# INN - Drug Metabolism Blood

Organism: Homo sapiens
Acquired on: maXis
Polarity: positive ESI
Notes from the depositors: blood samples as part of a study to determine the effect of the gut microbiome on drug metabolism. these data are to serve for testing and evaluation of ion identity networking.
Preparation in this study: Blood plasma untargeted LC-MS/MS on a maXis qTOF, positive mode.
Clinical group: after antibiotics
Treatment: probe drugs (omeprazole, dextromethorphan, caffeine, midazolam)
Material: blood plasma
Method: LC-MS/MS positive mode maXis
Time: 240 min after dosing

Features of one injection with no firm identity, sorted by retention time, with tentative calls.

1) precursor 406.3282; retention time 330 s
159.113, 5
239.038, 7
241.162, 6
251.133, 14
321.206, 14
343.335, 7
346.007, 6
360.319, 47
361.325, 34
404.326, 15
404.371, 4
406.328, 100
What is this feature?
Ion formula probably C25H44NO3+. A better scan would help confirm this.

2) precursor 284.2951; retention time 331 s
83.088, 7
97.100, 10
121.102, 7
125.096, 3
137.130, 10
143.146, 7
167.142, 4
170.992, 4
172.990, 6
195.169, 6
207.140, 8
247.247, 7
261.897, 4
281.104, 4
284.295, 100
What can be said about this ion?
Composition C18H38NO+; not identified further.

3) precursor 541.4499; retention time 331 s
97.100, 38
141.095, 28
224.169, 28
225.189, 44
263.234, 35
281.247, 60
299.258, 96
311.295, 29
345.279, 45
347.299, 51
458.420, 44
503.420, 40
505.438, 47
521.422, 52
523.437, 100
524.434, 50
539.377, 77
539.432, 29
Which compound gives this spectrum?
Ion formula probably C32H61O6+. A better scan would help confirm this.

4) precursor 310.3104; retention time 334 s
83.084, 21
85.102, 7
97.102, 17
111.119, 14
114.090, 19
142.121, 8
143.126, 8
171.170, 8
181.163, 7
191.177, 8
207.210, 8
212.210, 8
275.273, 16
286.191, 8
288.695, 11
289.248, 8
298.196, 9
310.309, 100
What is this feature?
Ion formula probably C20H40NO+.
Peak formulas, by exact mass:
310.309 precursor
275.273 C20H35+ (loss of H2O + NH3)
207.210 C15H27+
142.121 C8H16NO+
114.090 C6H12NO+
97.102 C7H13+
85.102 C6H13+
83.084 C6H11+

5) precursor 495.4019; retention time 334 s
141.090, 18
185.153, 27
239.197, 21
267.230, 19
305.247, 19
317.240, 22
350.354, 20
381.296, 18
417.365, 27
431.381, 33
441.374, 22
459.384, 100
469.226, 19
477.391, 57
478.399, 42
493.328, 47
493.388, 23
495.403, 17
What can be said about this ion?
Ion formula probably C30H55O5+. A better scan would help confirm this.
Peak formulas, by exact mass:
495.403 precursor
477.391 C30H53O4+ (loss of H2O)
459.384 C30H51O3+ (loss of 2 H2O)
441.374 C30H49O2+ (loss of 3 H2O)
431.381 C29H51O2+ (loss of CH2O2 + H2O)
381.296 C23H41O4+
305.247 C20H33O2+
267.230 C17H31O2+
239.197 C15H27O2+
185.153 C11H21O2+
141.090 C8H13O2+

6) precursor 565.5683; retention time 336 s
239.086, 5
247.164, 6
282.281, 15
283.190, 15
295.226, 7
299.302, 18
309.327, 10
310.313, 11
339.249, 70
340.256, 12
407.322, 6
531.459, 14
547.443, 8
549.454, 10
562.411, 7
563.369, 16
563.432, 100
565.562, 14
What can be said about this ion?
Composition C36H73N2O2+; not identified further. A better scan would help confirm this. Much of the strong signal is not assigned to this ion.

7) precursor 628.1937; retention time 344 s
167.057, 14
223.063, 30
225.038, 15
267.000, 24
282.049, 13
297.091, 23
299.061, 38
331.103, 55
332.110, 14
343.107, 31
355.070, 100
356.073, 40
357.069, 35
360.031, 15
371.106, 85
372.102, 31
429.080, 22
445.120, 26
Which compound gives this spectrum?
Ion formula probably C27H34NO16+.
Peak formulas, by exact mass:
429.080 C14H21O15+
360.031 C16H10NO9+
355.070 C8H19O15+
343.107 C26H15O+
332.110 C17H18NO6+
331.103 C14H19O9+
299.061 C9H15O11+
297.091 C21H13O2+
225.038 C10H9O6+

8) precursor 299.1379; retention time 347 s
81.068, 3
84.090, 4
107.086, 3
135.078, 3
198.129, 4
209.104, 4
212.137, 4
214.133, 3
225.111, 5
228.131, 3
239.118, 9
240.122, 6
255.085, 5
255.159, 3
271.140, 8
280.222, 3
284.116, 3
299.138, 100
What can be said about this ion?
Ion formula probably C17H19N2O3+. A better scan would help confirm this.
Peak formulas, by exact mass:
299.138 precursor
271.140 C16H19N2O2+ (loss of CO)
239.118 C15H15N2O+ (loss of C2H4O2)
209.104 C14H13N2+ (loss of C3H6O3)
198.129 C14H16N+
135.078 C9H11O+
107.086 C8H11+
81.068 C6H9+

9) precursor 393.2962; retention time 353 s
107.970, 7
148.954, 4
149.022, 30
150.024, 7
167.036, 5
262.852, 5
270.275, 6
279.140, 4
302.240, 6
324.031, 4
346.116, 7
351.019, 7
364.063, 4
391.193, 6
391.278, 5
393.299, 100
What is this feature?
Ion formula probably C24H41O4+. A better scan would help confirm this.

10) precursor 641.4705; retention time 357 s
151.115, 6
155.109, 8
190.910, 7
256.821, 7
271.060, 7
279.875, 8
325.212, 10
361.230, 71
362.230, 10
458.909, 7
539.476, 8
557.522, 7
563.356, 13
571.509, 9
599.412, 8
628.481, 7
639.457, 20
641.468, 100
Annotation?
Ion formula probably C40H65O6+. A better scan would help confirm this.

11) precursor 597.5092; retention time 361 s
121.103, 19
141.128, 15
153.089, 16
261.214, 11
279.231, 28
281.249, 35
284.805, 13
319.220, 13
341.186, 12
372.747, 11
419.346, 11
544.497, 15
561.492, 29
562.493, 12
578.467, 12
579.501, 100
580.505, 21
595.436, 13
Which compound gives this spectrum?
Ion formula probably C36H69O6+.

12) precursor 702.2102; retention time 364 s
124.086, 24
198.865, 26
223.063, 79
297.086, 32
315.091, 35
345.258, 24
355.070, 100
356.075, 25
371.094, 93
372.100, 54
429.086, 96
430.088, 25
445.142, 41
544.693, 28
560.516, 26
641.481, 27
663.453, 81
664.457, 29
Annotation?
Likely siloxane background ion. A better scan would help confirm this.

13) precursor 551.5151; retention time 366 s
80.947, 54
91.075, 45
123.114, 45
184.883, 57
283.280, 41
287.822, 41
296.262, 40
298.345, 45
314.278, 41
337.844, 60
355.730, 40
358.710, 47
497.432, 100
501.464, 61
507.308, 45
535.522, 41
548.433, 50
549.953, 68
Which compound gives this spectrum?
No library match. Formula: undetermined. Fragments with one fitting formula: 91.075 C4H11O2+.

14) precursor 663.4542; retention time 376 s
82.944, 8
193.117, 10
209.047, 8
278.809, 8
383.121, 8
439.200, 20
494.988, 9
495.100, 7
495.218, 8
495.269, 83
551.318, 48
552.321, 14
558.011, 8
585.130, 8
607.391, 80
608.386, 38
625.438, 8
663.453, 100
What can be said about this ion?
Composition C42H64O4P+; not identified further.

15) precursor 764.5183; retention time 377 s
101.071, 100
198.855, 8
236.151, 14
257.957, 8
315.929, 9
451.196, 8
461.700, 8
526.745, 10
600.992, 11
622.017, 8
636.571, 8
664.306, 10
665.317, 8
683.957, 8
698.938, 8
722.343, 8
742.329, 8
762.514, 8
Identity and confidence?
Ion formula probably C43H75NO8P+. A better scan would help confirm this. Much of the strong signal is not assigned to this ion.
